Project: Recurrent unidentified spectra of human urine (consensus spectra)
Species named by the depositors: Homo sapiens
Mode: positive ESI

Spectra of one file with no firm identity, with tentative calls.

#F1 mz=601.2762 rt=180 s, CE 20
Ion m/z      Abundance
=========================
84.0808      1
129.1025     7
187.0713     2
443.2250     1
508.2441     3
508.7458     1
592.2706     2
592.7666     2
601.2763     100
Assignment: Small ions: 129.1025 C6H13N2O+, 84.0808 C5H10N+. Often a marker: 84.0808 (lysine or pipecolate immonium); isomers are possible.

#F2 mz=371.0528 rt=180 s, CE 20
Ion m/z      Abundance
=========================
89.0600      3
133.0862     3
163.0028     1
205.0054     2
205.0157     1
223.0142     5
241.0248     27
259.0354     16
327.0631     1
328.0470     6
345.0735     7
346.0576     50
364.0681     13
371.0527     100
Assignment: Precursor loses HNCO to 328.0470. Small ions: 133.0862 C6H13O3+, 89.0600 C4H9O2+.

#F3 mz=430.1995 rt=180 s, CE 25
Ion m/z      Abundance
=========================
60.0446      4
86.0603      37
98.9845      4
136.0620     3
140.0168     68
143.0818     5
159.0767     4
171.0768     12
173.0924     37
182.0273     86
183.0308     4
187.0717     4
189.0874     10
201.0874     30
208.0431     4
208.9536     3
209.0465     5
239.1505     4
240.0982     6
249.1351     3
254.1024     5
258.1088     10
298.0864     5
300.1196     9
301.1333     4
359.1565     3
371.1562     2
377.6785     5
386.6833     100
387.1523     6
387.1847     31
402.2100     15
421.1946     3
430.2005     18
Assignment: Small ions: 173.0924 C7H13N2O3+, 171.0768 C7H11N2O3+, 143.0818 C6H11N2O2+, 86.0603 C4H8NO+.

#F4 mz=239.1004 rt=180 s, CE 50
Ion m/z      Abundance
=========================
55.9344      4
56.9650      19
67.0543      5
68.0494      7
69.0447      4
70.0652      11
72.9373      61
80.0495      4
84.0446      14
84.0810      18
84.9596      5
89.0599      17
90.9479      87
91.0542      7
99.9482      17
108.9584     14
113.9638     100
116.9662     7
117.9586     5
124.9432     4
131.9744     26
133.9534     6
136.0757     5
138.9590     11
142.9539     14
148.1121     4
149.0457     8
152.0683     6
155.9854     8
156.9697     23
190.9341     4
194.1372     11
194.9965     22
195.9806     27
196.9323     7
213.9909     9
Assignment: Tentative composition C9H16N2NaO4+. This spectrum alone may not be enough to confirm it. Much of the strong signal is not assigned to this ion.

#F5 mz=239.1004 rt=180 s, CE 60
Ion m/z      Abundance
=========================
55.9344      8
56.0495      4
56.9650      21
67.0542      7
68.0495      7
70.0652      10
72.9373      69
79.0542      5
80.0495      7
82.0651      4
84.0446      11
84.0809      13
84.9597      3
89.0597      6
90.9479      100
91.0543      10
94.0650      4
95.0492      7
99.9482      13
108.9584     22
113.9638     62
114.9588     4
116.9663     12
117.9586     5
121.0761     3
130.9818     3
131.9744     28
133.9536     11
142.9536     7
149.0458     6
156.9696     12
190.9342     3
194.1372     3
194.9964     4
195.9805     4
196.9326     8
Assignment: Small ions: 95.0492 C6H7O+, 89.0597 C4H9O2+, 84.0809 C5H10N+, 84.0446 C4H6NO+, 80.0495 C5H6N+, 79.0542 C6H7+, 70.0652 C4H8N+, 68.0495 C4H6N+, 67.0542 C5H7+.

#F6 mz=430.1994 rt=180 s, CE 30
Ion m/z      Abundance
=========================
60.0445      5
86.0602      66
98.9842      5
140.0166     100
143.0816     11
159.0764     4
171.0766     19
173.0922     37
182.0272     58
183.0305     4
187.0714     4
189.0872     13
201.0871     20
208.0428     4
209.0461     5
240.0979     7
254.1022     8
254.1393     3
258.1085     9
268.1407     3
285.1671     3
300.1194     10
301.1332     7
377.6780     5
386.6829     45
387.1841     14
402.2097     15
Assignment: Small ions: 173.0922 C7H13N2O3+, 171.0766 C7H11N2O3+, 143.0816 C6H11N2O2+, 86.0602 C4H8NO+.

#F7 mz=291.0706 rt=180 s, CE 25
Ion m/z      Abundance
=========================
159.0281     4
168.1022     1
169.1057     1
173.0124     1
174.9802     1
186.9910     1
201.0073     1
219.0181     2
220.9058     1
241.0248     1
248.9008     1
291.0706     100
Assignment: Tentative composition C10H12N4NaO5+. A better scan would help confirm this.

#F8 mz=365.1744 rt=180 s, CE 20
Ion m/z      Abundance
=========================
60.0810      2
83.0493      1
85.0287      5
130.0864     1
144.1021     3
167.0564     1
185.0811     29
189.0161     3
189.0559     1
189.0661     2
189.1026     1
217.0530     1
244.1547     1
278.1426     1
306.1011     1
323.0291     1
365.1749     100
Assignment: Tentative composition C15H29N2O6S+.
Structure candidates for C15H28N2O6S [M+H]+, most likely first: 0.12 CC(SCC(N)C(=O)O)C(C)C(=O)OC(CC(=O)[O-])C[N+](C)(C)C (in silico) | 0.88 none of these
Fragment ions: 60.0810: C3H10N+ | 83.0493: C5H7O+ | 85.0287: C4H5O2+ | 144.1021: C7H14NO2+ | 185.0811: C9H13O4+ (C6H16N2O2S lost) | 189.0661: C10H9N2O2+ (C5H20O4S lost) | 365.1749: C15H29N2O6S+ (precursor)

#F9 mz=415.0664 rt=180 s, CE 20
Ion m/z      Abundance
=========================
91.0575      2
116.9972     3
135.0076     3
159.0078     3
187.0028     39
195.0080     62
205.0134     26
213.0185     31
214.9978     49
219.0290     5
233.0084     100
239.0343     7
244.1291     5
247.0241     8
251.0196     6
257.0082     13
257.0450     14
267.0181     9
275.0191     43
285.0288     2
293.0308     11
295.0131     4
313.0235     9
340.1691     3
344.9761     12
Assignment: Ranked ion formulas (unconfirmed): C12H21N2O10P2+, score 0.16.

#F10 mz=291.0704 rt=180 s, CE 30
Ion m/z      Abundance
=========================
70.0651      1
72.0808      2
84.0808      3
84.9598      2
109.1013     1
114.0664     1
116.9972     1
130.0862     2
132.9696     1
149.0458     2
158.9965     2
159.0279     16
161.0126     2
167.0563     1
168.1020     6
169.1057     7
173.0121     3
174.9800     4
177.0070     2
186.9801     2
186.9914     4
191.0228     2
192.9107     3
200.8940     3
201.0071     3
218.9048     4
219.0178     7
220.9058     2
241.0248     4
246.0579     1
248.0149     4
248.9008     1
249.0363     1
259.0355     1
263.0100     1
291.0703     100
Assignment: Tentative composition C10H12N4NaO5+. A better scan would help confirm this.

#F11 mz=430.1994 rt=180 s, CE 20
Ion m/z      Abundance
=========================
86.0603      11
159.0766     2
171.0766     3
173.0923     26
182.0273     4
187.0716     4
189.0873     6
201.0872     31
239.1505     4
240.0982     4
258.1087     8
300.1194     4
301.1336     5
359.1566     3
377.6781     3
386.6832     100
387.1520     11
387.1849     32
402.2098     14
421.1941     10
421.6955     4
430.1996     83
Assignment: Small ions: 173.0923 C7H13N2O3+, 86.0603 C4H8NO+.

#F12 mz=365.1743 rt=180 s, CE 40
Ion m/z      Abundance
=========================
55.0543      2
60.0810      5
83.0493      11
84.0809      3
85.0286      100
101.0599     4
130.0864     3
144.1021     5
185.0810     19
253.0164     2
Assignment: Likely formula C15H28N2O6S ([M+H]+, ion C15H29N2O6S+).
Structure candidates for C15H28N2O6S [M+H]+, most likely first: 0.12 CC(SCC(N)C(=O)O)C(C)C(=O)OC(CC(=O)[O-])C[N+](C)(C)C (in silico) | 0.88 none of these
Fragment ions: 60.0810: C3H10N+ | 83.0493: C5H7O+ | 85.0286: C4H5O2+ | 101.0599: C5H9O2+ | 144.1021: C7H14NO2+ | 185.0810: C9H13O4+ (C6H16N2O2S lost)

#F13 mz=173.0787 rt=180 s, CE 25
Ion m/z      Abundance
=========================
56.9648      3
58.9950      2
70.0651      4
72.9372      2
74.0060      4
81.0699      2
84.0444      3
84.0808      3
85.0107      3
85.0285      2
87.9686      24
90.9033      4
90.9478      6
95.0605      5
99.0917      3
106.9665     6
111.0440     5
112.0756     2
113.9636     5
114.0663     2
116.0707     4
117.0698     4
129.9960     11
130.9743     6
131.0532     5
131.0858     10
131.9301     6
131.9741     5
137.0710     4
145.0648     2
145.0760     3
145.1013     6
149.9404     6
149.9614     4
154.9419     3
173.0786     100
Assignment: Small ions: 116.0707 C5H10NO2+, 114.0663 C4H8N3O+, 99.0917 C5H11N2+, 95.0605 C5H7N2+, 70.0651 C4H8N+. Often a marker: 70.0651 (proline immonium); isomers are possible.

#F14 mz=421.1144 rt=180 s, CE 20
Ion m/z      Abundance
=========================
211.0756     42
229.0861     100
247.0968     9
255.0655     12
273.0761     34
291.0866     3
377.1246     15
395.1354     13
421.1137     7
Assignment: Ranked ion formulas (unconfirmed): C21H17N4O6+, score 0.50; C20H21O10+, score 0.18. If C21H17N4O6+: main product ions: 377.1246 C20H17N4O4+, 273.0761 C15H13O5+, 255.0655 C15H11O4+, 229.0861 C14H13O3+, 211.0756 C14H11O2+. Precursor loses CO2 to 377.1246.

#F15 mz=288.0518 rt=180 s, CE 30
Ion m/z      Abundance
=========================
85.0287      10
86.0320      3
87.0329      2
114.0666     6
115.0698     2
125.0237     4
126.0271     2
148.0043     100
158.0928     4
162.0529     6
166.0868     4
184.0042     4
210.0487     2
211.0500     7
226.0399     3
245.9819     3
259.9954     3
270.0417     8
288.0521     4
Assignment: Likely formula C9H15NO6S ([M+Na]+, ion C9H15NNaO6S+).
Fragment ions: 85.0287: C4H5O2+ | 148.0043: C2H7NNaO3S+ (C7H8O3 lost) | 162.0529: C7H9NNaO2+ (C2H6O4S lost) | 270.0417: C9H13NNaO5S+ (H2O lost) | 288.0521: C9H15NNaO6S+ (precursor)
